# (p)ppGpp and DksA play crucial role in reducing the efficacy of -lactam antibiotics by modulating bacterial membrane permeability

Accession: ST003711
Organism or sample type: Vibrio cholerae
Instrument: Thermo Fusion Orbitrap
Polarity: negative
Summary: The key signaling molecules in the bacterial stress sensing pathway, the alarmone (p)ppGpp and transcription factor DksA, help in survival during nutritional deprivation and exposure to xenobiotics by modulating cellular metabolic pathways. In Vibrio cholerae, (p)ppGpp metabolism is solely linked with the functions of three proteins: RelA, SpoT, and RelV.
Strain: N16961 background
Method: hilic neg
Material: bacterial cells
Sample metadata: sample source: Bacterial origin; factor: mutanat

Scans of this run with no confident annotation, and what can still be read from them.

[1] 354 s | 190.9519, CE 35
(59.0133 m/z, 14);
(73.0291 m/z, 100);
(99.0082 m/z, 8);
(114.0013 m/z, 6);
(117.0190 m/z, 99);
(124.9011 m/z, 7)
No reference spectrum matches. No confident formula.

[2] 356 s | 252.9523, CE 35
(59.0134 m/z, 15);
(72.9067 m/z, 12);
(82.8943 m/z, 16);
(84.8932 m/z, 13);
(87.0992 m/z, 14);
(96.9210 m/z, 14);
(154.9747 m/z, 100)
Likely inorganic or metal-containing ion. Estimated probability 0.65. The spectrum may be mixed.

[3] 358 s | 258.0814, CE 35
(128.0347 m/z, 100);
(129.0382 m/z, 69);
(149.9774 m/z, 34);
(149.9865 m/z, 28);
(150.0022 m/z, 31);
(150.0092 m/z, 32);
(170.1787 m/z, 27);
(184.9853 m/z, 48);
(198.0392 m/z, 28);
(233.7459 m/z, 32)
Composition C10H13N2O6-; not identified further. The selected precursor is its M+1 isotope peak.

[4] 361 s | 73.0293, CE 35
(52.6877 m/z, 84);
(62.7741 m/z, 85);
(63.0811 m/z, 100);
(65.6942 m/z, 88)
Tentative composition C3H5O2-. Possibly formed in the source. Some main peaks are unassigned, so the spectrum may be mixed.

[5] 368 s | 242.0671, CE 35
(59.0135 m/z, 100) "C2H3O2-";
(78.9587 m/z, 21);
(96.9690 m/z, 17);
(98.0241 m/z, 22) "C4H4NO2-";
(99.9399 m/z, 13);
(168.0510 m/z, 11);
(222.0058 m/z, 12)
Tentative composition C10H12NO6-. Estimated probability 0.69.

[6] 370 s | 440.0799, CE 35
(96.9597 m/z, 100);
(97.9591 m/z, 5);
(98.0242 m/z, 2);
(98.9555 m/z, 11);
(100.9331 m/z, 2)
Likely inorganic or metal-containing ion. Estimated probability 0.65.

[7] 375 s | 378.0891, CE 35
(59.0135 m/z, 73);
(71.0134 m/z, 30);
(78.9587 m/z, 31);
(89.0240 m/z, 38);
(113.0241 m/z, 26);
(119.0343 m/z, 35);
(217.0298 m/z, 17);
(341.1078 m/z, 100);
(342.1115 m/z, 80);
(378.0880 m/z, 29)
Tentative composition C11H22O12P-. The selected precursor is its M+1 isotope peak.

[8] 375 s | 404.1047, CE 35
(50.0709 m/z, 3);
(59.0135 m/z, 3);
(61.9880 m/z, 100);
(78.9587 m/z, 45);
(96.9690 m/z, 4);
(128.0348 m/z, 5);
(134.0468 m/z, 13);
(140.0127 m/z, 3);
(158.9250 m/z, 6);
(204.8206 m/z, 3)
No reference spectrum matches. No confident formula.

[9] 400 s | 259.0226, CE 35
(53.3190 m/z, 11);
(64.3869 m/z, 11);
(67.2324 m/z, 10);
(78.9587 m/z, 100) "O3P-";
(93.4832 m/z, 9);
(96.4426 m/z, 10);
(96.9693 m/z, 88) "H2O4P-";
(114.4333 m/z, 10);
(136.4821 m/z, 10);
(173.5436 m/z, 35)
Ion C6H12O9P-, likely [M-H]- of C6H13O9P; structure open. Estimated probability 0.93.

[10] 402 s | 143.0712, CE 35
(59.0135 m/z, 100) "C2H3O2- loss of C5H8O";
(60.9273 m/z, 2);
(61.0177 m/z, 2);
(78.9586 m/z, 3);
(80.9163 m/z, 3);
(102.0430 m/z, 2)
Ion C7H11O3-, likely [M-H]- of C7H12O3; structure open. Estimated probability 0.70. The spectrum may be mixed.

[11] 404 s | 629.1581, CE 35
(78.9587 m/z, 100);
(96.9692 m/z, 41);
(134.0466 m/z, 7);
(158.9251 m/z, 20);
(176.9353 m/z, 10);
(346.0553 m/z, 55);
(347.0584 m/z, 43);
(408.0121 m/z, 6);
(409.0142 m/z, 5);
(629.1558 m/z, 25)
Ion C19H32N7O13P2-, likely [M-H]- of C19H33N7O13P2; structure open. Class: Purine nucleotides. The selected precursor is its M+1 isotope peak. Estimated probability 0.90.

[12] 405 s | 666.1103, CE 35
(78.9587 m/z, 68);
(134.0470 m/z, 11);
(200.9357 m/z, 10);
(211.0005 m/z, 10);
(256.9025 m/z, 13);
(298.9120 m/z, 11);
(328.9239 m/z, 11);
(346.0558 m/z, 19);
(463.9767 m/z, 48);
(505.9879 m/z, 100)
Likely inorganic or metal-containing ion. Estimated probability 0.80.

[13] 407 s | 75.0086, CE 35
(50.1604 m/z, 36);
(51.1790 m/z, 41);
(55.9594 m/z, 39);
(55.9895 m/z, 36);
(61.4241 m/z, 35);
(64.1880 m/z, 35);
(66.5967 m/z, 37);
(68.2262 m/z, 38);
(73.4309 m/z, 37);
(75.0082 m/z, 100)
Composition C2H3O3-; not identified further. Possibly formed in the source. Some main peaks are unassigned, so the spectrum may be mixed.

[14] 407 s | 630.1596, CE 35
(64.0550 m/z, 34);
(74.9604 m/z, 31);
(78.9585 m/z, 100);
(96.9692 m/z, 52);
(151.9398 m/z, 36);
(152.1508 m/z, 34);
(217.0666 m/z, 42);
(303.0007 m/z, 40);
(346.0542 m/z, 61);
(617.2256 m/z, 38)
Tentative composition C19H32N7O13P2-. The selected precursor is its M+2 isotope peak. Estimated probability 0.64.

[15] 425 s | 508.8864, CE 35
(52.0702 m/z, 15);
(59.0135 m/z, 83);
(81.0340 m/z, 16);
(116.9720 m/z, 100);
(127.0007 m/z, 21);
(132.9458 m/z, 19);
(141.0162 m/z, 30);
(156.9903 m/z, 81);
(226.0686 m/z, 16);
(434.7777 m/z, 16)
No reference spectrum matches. No confident formula.

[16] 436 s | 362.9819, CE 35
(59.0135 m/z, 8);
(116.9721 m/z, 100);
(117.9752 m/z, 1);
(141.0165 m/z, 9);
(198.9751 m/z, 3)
Probably not a sample metabolite as such: salt cluster ion, C8H12O8ClNa4-. Estimated probability 0.97.

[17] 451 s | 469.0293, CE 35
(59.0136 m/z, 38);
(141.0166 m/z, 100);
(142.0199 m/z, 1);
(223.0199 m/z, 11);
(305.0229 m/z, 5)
Probably not a sample metabolite as such: salt cluster ion, C12H18O12Na5-. Estimated probability 0.92.

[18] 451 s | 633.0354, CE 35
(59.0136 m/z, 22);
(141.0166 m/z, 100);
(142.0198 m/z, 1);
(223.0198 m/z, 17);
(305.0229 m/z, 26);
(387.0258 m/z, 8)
Probably not a sample metabolite as such: salt cluster ion, C16H24O16Na7-. Estimated probability 0.73.

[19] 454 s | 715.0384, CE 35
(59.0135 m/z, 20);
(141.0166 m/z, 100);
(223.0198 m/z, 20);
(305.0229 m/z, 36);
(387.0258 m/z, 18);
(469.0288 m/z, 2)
Probably not a sample metabolite as such: salt cluster ion, C18H27O18Na8-. Estimated probability 0.56.

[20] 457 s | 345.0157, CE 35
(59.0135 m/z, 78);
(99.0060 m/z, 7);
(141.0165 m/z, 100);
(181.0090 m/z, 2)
Probably not a sample metabolite as such: salt cluster ion, C8H13O9Na4-. Estimated probability 0.91.

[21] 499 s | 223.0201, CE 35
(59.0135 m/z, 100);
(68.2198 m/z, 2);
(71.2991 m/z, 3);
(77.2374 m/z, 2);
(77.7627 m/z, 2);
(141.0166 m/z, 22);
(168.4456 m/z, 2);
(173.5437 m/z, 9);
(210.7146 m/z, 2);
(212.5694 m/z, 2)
Probably not a sample metabolite as such: salt cluster ion, C6H9O6Na2-. Estimated probability 0.97.

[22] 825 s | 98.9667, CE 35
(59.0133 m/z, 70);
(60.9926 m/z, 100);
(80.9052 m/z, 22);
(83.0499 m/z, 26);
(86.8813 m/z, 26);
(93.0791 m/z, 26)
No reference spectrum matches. No confident formula.

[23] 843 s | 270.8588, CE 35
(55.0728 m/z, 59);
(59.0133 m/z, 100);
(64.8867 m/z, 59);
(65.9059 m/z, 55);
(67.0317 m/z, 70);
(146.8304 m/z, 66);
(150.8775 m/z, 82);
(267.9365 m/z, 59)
Likely inorganic or metal-containing ion. Estimated probability 0.65.

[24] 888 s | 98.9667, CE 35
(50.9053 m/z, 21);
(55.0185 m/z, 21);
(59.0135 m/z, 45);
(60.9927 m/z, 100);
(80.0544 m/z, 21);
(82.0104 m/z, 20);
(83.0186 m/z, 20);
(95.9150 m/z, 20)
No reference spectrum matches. No confident formula.

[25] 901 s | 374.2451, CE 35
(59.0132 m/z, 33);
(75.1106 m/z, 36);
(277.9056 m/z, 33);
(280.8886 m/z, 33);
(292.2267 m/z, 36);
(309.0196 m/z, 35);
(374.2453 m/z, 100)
Tentative composition C21H32N3O3-. Another ion of the same compound would help confirm this.

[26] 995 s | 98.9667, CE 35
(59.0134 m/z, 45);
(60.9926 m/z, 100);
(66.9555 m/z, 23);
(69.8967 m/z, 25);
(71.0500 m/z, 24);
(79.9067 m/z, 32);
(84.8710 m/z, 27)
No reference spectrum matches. No confident formula.

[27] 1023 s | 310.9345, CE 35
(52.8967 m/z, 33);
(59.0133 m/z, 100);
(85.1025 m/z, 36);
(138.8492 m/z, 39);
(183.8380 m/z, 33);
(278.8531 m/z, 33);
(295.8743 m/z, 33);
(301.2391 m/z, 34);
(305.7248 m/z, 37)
Likely inorganic or metal-containing ion. Estimated probability 0.65.

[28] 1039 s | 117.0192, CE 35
(59.0135 m/z, 100) "C2H3O2- loss of C2H2O2";
(73.0292 m/z, 85) "C3H5O2- loss of CO2";
(75.0083 m/z, 80) "C2H3O3- loss of C2H2O";
(92.9648 m/z, 75)
Tentative composition C4H5O4-. Estimated probability 0.68. The spectrum may be mixed.

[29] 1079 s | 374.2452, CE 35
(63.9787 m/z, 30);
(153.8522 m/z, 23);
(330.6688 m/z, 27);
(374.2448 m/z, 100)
Tentative composition C21H32N3O3-. Another ion of the same compound would help confirm this.

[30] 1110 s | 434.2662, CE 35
(59.0133 m/z, 7) "C2H3O2-";
(86.1012 m/z, 6);
(127.0176 m/z, 6);
(131.8610 m/z, 5);
(137.0347 m/z, 5) "C6H5N2O2-";
(138.9766 m/z, 5);
(141.0167 m/z, 7);
(144.1109 m/z, 5);
(374.2444 m/z, 100) "C21H32N3O3- loss of C2H4O2";
(375.2483 m/z, 12)
Tentative composition C23H36N3O5-. This scan alone may not settle the call. Estimated probability 0.69.
